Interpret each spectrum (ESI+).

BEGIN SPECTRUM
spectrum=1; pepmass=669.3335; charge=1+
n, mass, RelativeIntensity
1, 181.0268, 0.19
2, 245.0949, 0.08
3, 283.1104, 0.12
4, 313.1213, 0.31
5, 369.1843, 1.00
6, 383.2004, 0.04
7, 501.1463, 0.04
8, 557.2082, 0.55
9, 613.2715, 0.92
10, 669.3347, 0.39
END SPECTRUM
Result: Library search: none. Ranked ion formulas (unconfirmed): C34H55O9P2+, score 0.20. Neutral losses: C4H8 to 613.2715. tR 8.8 min.

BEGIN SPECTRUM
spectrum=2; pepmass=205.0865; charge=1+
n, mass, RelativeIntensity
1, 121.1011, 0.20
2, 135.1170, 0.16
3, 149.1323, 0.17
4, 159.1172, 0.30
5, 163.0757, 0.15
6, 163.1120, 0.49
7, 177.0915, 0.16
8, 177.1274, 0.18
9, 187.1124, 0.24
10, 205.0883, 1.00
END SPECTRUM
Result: Tentative composition C12H13O3+. A better scan would help confirm this. tR 10.3 min.

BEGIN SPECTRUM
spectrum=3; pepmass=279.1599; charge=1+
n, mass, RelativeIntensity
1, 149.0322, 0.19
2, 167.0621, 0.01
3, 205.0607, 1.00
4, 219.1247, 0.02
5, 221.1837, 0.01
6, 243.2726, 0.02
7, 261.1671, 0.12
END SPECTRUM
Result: Ion formula C16H23O4+; adduct and structure open. A better scan would help confirm this. Some main peaks are unassigned, so the spectrum may be mixed. tR 10.1 min.

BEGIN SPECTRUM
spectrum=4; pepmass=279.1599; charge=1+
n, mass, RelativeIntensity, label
1, 119.0936, 0.02, 
2, 123.0803, 0.02, 
3, 132.8599, 0.02, 
4, 137.0974, 0.02, 
5, 149.0238, 1.00, C8H5O3+
6, 158.9527, 0.01, 
7, 161.0986, 0.02, 
8, 221.1187, 0.02, 
9, 279.1581, 0.11, C16H23O4+ precursor
END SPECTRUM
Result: [M+H]+ of C16H22O4; probably Dibutyl phthalate, CCCCOC(=O)c1ccccc1C(=O)OCCCC or a near isomer. Class: Benzene and substituted derivatives. Estimated probability 0.78. tR 10.6 min.
Structure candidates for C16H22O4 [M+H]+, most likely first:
- Dibutyl phthalate, CCCCOC(=O)c1ccccc1C(=O)OCCCC (78%)
- MEHP, CCCCC(CC)COC(=O)c1ccccc1C(=O)O (3%)
- Diisobutyl phthalate, CC(C)COC(=O)c1ccccc1C(=O)OCC(C)C (3%)
- other (16%)

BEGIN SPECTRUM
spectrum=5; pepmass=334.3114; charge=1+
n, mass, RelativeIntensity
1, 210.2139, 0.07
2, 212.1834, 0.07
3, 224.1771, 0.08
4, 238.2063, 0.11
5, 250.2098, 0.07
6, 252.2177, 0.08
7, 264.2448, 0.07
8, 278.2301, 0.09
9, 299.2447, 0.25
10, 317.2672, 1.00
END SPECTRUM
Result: Tentative composition C22H40NO+. Some main peaks are unassigned, so the spectrum may be mixed. tR 10.4 min.

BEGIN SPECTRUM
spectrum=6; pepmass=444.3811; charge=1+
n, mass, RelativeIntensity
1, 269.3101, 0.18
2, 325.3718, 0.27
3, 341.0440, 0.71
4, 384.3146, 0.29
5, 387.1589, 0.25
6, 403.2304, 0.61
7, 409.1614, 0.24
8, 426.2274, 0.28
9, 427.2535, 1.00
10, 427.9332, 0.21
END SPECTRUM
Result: Reads as siloxane background ion. A better scan would help confirm this. Estimated probability 0.93. tR 10.3 min.

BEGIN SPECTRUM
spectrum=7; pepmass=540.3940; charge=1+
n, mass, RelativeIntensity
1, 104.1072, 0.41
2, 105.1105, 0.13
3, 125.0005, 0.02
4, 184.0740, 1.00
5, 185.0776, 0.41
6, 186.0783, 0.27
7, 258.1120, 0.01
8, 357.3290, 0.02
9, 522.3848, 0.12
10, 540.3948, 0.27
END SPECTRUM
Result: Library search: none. Formula: undetermined. Neutral losses: H2O to 522.3848. Fragments with one fitting formula: 104.1072 C5H14NO+. Commonly read as 104.1072 (choline), though other structures fit. tR 9.9 min.

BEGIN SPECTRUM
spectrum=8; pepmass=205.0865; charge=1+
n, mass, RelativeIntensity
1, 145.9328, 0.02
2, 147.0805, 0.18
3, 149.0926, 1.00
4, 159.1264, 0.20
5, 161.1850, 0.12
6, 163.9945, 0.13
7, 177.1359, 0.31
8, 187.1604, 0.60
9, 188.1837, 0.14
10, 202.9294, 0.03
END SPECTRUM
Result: Tentative composition C12H13O3+. A better scan would help confirm this. Some main peaks are unassigned, so the spectrum may be mixed. tR 9.8 min.

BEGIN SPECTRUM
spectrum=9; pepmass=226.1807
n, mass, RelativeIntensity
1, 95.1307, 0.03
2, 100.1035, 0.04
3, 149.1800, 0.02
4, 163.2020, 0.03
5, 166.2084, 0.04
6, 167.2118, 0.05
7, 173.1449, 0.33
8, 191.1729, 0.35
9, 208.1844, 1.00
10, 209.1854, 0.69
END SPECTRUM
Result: Ion formula C13H24NO2+; adduct and structure open. A better scan would help confirm this. Some main peaks are unassigned, so the spectrum may be mixed. tR 9.7 min.

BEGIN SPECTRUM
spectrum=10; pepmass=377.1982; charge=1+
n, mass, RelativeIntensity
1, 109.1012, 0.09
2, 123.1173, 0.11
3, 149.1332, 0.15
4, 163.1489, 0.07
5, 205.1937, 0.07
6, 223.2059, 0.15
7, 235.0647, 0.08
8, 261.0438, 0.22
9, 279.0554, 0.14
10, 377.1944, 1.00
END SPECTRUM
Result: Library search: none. Formula: undetermined. Fragments with one fitting formula: 163.1489 C12H19+, 149.1332 C11H17+, 123.1173 C9H15+, 109.1012 C8H13+. tR 9.1 min.

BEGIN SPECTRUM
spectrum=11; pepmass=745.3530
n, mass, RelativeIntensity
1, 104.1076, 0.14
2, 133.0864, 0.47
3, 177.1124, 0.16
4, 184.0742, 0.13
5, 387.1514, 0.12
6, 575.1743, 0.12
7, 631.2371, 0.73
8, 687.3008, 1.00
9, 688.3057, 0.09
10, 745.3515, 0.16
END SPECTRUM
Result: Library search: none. Formula: undetermined. Fragments with one fitting formula: 133.0864 C6H13O3+, 104.1076 C5H14NO+. Commonly read as 133.0864 (polyethylene glycol unit), though other structures fit. tR 9.9 min.

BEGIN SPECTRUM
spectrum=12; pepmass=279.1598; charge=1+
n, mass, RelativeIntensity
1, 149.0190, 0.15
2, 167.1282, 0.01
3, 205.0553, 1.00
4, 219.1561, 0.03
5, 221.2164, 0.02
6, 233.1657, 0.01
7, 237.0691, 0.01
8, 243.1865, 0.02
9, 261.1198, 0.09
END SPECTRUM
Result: Ion formula C16H23O4+; adduct and structure open. A better scan would help confirm this. Some main peaks are unassigned, so the spectrum may be mixed. tR 9.0 min.

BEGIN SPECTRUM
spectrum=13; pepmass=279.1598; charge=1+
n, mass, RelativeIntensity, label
1, 111.0823, 0.02, 
2, 123.1175, 0.02, 
3, 137.0966, 0.03, 
4, 145.9592, 0.02, 
5, 149.0239, 1.00, C8H5O3+
6, 158.9383, 0.02, 
7, 233.1527, 0.02, 
8, 260.2895, 0.02, 
9, 261.1493, 0.02, 
10, 279.1568, 0.11, C16H23O4+ precursor
END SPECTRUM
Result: [M+H]+ of C16H22O4; a weak lead is Dibutyl phthalate, CCCCOC(=O)c1ccccc1C(=O)OCCCC or something close to it. Class: Benzene and substituted derivatives. Estimated probability 0.51. tR 9.8 min.
Structure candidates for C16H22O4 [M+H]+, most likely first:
- Dibutyl phthalate, CCCCOC(=O)c1ccccc1C(=O)OCCCC (51%)
- Diisobutyl phthalate, CC(C)COC(=O)c1ccccc1C(=O)OCC(C)C (7%)
- MEHP, CCCCC(CC)COC(=O)c1ccccc1C(=O)O (5%)
- other (37%)

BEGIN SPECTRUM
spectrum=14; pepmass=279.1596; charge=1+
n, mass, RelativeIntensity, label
1, 123.0807, 0.03, 
2, 137.0970, 0.02, 
3, 149.0239, 1.00, C8H5O3+
4, 213.0464, 0.02, 
5, 221.1187, 0.02, 
6, 223.1723, 0.03, 
7, 233.1578, 0.02, 
8, 240.0422, 0.02, 
9, 252.9228, 0.02, 
10, 279.1561, 0.13, 
END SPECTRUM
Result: [M+H]+ of C16H22O4; a weak lead is Dibutyl phthalate, CCCCOC(=O)c1ccccc1C(=O)OCCCC or something close to it. Class: Benzene and substituted derivatives. Estimated probability 0.51. tR 9.6 min.
Structure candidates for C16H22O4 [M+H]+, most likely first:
- Dibutyl phthalate, CCCCOC(=O)c1ccccc1C(=O)OCCCC (51%)
- Diisobutyl phthalate, CC(C)COC(=O)c1ccccc1C(=O)OCC(C)C (7%)
- MEHP, CCCCC(CC)COC(=O)c1ccccc1C(=O)O (5%)
- other (37%)

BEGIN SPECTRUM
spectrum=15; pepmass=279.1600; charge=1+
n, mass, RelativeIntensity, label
1, 101.9544, 0.02, 
2, 109.0634, 0.02, 
3, 149.0238, 1.00, C8H5O3+
4, 171.7920, 0.02, 
5, 224.9958, 0.02, 
6, 243.1335, 0.02, 
7, 279.1571, 0.14, C16H23O4+ precursor
END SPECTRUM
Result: [M+H]+ of C16H22O4; a weak lead is Diisobutyl phthalate, CC(C)COC(=O)c1ccccc1C(=O)OCC(C)C or something close to it. Estimated probability 0.52. tR 10.3 min.
Structure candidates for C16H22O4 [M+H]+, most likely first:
- Diisobutyl phthalate, CC(C)COC(=O)c1ccccc1C(=O)OCC(C)C (52%)
- Dibutyl phthalate, CCCCOC(=O)c1ccccc1C(=O)OCCCC (7%)
- MEHP, CCCCC(CC)COC(=O)c1ccccc1C(=O)O (4%)
- Octyl hydrogen phthalate, CCCCCCCCOC(=O)c1ccccc1C(=O)O (3%)
- other (34%)

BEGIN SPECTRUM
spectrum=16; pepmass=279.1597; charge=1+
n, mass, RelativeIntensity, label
1, 91.8924, 0.02, 
2, 109.0652, 0.02, 
3, 136.8326, 0.02, 
4, 137.0960, 0.03, 
5, 140.9418, 0.02, 
6, 149.0240, 1.00, C8H5O3+
7, 193.9068, 0.02, 
8, 216.8501, 0.02, 
9, 261.1879, 0.02, 
10, 279.1572, 0.15, C16H23O4+ precursor
END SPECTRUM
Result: [M+H]+ of C16H22O4; a weak lead is Dibutyl phthalate, CCCCOC(=O)c1ccccc1C(=O)OCCCC or something close to it. Estimated probability 0.51. tR 10.7 min.
Structure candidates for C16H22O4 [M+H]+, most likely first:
- Dibutyl phthalate, CCCCOC(=O)c1ccccc1C(=O)OCCCC (51%)
- Diisobutyl phthalate, CC(C)COC(=O)c1ccccc1C(=O)OCC(C)C (7%)
- MEHP, CCCCC(CC)COC(=O)c1ccccc1C(=O)O (5%)
- other (37%)

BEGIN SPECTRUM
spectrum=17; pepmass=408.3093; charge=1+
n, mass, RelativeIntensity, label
1, 178.1205, 0.07, C9H17NNaO+
2, 206.1508, 0.07, 
3, 221.1776, 0.06, 
4, 248.1629, 0.55, C13H23NNaO2+
5, 249.1663, 0.44, 
6, 250.1792, 0.61, C13H25NNaO2+
7, 266.1736, 0.91, C13H25NNaO3+
8, 267.1769, 1.00, 
9, 268.1791, 0.22, 
10, 390.2982, 0.10, C22H41NNaO3+ (loss of H2O)
END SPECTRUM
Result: Tentative composition C22H43NNaO4+. Another ion of the same compound would help confirm this. Estimated probability 0.66. tR 9.7 min.

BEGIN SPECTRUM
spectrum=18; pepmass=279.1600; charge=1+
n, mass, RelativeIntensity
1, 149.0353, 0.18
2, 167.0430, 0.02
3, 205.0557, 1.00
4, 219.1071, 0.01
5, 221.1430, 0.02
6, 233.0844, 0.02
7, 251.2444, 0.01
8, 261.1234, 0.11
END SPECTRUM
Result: Ion formula C16H23O4+; adduct and structure open. A better scan would help confirm this. Some main peaks are unassigned, so the spectrum may be mixed. tR 10.3 min.

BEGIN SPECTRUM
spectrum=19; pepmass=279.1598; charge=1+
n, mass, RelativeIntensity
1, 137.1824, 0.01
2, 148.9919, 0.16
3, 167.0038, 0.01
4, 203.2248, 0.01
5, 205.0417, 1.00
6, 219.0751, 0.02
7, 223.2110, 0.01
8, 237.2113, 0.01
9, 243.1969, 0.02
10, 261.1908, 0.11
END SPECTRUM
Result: Ion formula C16H23O4+; adduct and structure open. A better scan would help confirm this. Some main peaks are unassigned, so the spectrum may be mixed. tR 8.6 min.

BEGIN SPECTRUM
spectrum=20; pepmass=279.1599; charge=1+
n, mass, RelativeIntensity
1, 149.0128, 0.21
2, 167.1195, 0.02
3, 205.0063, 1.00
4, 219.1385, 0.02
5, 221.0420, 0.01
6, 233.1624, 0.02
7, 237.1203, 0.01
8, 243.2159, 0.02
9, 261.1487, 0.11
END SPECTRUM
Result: Tentative composition C16H23O4+. A better scan would help confirm this. Some main peaks are unassigned, so the spectrum may be mixed. tR 9.4 min.

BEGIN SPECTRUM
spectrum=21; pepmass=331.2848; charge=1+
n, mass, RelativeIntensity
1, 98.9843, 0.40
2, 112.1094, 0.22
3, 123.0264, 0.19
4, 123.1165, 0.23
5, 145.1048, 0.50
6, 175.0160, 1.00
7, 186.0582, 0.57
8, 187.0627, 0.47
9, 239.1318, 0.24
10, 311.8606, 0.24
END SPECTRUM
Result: Tentative composition C19H39O4+. A better scan would help confirm this. tR 9.6 min.

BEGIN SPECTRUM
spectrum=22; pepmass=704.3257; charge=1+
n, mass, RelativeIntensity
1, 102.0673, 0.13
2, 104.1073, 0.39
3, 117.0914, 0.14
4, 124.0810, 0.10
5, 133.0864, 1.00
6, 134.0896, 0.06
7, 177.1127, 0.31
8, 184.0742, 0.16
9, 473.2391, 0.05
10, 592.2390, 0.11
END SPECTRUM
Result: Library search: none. Formula: undetermined. Fragments with one fitting formula: 133.0864 C6H13O3+, 117.0914 C6H13O2+, 104.1073 C5H14NO+. Commonly read as 133.0864 (polyethylene glycol unit), 104.1073 (choline), though other structures fit. tR 9.9 min.

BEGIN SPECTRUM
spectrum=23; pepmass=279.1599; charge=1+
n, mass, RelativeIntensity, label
1, 123.0798, 0.02, 
2, 137.0972, 0.02, 
3, 149.0239, 1.00, C8H5O3+
4, 221.1134, 0.02, 
5, 225.7866, 0.02, 
6, 279.1568, 0.15, C16H23O4+ precursor
END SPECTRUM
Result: Likely formula C16H22O4 ([M+H]+, ion C16H23O4+). Estimated probability 0.86. tR 9.4 min.
Structure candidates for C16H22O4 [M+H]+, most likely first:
- Dibutyl phthalate, CCCCOC(=O)c1ccccc1C(=O)OCCCC (30%)
- Octyl hydrogen phthalate, CCCCCCCCOC(=O)c1ccccc1C(=O)O (5%)
- Diisobutyl phthalate, CC(C)COC(=O)c1ccccc1C(=O)OCC(C)C (4%)
- other (61%)

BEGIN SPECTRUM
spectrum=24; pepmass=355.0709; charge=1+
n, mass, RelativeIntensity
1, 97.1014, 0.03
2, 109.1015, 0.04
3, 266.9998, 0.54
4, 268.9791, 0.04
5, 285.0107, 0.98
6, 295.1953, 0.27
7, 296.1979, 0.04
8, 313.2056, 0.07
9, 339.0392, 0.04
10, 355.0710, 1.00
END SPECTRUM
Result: Reads as siloxane background ion. Estimated probability 0.95. tR 8.7 min.

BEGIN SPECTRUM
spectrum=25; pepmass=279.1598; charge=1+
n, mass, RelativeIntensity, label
1, 109.1016, 0.02, 
2, 120.8558, 0.02, 
3, 137.0965, 0.02, 
4, 149.0238, 1.00, C8H5O3+
5, 191.1057, 0.02, 
6, 219.1049, 0.02, 
7, 221.1175, 0.04, 
8, 261.1482, 0.04, 
9, 261.1889, 0.03, 
10, 279.1570, 0.18, C16H23O4+ precursor
END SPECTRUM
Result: [M+H]+ of C16H22O4; a weak lead is Dibutyl phthalate, CCCCOC(=O)c1ccccc1C(=O)OCCCC or something close to it. Estimated probability 0.51. tR 9.0 min.
Structure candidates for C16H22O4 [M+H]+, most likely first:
- Dibutyl phthalate, CCCCOC(=O)c1ccccc1C(=O)OCCCC (51%)
- Diisobutyl phthalate, CC(C)COC(=O)c1ccccc1C(=O)OCC(C)C (7%)
- MEHP, CCCCC(CC)COC(=O)c1ccccc1C(=O)O (5%)
- other (37%)

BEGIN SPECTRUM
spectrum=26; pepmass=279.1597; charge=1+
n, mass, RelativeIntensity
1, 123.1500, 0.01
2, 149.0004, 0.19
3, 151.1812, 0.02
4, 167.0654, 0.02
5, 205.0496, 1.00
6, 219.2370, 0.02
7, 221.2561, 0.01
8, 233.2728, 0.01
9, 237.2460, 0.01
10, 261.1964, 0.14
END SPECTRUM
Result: Ion formula C16H23O4+; adduct and structure open. A better scan would help confirm this. Some main peaks are unassigned, so the spectrum may be mixed. tR 10.7 min.

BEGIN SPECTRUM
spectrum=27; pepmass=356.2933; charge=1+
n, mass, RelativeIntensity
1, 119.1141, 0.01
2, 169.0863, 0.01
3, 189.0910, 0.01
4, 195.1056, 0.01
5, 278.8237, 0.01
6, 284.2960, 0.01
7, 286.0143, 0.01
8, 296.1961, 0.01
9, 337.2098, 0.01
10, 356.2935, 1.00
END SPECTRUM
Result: Tentative composition C22H39NNaO+. Another ion of the same compound would help confirm this. tR 10.5 min.

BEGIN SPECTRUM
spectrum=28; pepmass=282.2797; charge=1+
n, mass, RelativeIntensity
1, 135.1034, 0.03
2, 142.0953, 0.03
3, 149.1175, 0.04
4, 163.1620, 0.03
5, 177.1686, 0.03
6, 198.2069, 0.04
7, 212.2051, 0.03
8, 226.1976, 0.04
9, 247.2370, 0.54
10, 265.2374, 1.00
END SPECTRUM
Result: Tentative composition C18H36NO+. tR 9.5 min.

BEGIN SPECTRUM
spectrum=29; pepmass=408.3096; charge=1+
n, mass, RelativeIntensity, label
1, 97.0651, 0.61, C6H9O+
2, 99.0441, 0.69, C5H7O2+
3, 113.0597, 0.70, C6H9O2+
4, 123.1174, 0.46, C9H15+
5, 136.9723, 0.57, 
6, 164.9221, 0.47, 
7, 250.1781, 1.00, C13H25NNaO2+
8, 253.2376, 0.41, 
9, 321.2139, 0.45, 
10, 368.9206, 0.41, 
END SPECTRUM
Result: Tentative composition C22H43NNaO4+. A better scan would help confirm this. Estimated probability 0.72. tR 10.3 min.

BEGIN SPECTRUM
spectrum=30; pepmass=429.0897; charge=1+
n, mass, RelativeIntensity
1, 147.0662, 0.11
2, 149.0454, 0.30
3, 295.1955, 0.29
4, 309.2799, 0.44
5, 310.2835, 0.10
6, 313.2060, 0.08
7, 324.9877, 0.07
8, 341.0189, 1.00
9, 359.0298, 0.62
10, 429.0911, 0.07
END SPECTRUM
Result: Reads as siloxane background ion. Estimated probability 0.95. tR 9.4 min.

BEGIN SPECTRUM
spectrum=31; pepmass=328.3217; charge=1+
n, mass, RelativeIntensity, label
1, 95.0856, 0.11, C7H11+
2, 97.1013, 0.07, C7H13+
3, 109.1014, 0.08, C8H13+
4, 111.1170, 0.04, 
5, 123.1173, 0.05, C9H15+
6, 137.1331, 0.03, 
7, 267.2689, 0.07, C18H35O+ (loss of C2H7NO)
8, 310.3114, 0.31, C20H40NO+ (loss of H2O)
9, 311.2955, 0.98, C20H39O2+ (loss of NH3)
10, 328.3222, 1.00, C20H42NO2+ precursor
END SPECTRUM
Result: [M+H]+ of C20H41NO2; probably NAE 18:0, CCCCCCCCCCCCCCCCCC(=O)NCCO or a near isomer. Class: Organonitrogen compounds. Estimated probability 0.70. tR 10.8 min.
Structure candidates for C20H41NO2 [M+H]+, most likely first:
- NAE 18:0, CCCCCCCCCCCCCCCCCC(=O)NCCO (70%)
- other (30%)

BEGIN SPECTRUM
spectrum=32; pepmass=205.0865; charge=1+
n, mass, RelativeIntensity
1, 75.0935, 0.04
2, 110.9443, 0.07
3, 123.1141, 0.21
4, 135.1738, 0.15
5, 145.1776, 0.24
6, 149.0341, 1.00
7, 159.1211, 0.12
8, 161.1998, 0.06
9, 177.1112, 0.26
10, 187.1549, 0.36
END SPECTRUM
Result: Tentative composition C12H13O3+. A better scan would help confirm this. Some main peaks are unassigned, so the spectrum may be mixed. tR 8.7 min.

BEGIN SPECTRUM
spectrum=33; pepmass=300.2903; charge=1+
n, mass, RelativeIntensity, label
1, 95.0856, 0.12, C7H11+
2, 97.1012, 0.04, 
3, 109.1016, 0.09, C8H13+
4, 123.1172, 0.05, C9H15+
5, 137.1336, 0.04, 
6, 221.2260, 0.02, 
7, 239.2377, 0.09, C16H31O+ (loss of C2H7NO)
8, 282.2803, 0.30, C18H36NO+ (loss of H2O)
9, 283.2643, 0.98, C18H35O2+ (loss of NH3)
10, 300.2907, 1.00, C18H38NO2+ precursor
END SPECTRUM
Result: [M+H]+ of C18H37NO2; probably Palmitoylethanolamide, CCCCCCCCCCCCCCCC(=O)NCCO or a near isomer. Class: Organonitrogen compounds. Estimated probability 0.75. tR 8.9 min.
Structure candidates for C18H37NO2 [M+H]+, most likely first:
- Palmitoylethanolamide, CCCCCCCCCCCCCCCC(=O)NCCO (75%)
- 2-aminoethyl hexadecanoate, CCCCCCCCCCCCCCCC(=O)OCCN (4%)
- other (21%)

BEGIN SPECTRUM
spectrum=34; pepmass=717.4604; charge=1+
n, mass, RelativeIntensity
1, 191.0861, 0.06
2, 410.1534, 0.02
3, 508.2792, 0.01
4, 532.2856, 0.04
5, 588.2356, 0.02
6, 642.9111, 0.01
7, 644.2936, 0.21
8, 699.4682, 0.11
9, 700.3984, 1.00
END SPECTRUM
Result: Tentative composition C42H61N4O6+. A better scan would help confirm this. Some main peaks are unassigned, so the spectrum may be mixed. tR 10.7 min.

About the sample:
Instrument: LTQ Velos ETD
Run type: pooled QC
Method: lipidomics LC-MS/MS positive mode
Data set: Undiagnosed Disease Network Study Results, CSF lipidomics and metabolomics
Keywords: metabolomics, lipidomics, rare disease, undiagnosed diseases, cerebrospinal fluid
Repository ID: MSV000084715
